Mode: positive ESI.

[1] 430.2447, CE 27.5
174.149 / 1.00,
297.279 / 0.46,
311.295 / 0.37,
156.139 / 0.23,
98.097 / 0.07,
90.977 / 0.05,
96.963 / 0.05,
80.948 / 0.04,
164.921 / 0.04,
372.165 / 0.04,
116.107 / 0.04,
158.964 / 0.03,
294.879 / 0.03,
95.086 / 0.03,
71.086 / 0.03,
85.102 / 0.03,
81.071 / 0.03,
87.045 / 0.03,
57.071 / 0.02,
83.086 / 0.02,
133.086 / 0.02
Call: Ion formula probably C21H36NO8+. The call may need more than this one scan. (p = 0.65) The spectrum may be mixed. tR 4.4 min.
Peak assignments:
  174.149 = C9H20NO2+
  156.139 = C9H18NO+

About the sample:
Species: Homo sapiens
MS platform: Thermo Q Exactive Orbitrap
Sample metadata: clinical group: healthy; extract: hexane phase (neutral lipids); material: adipose tissue; chromatography: Reversed phase; Thermo Accucore C18 (150 x 2.1mm,2.6um); sample source: Gluteal WAT; extraction phase: HEX
Dataset: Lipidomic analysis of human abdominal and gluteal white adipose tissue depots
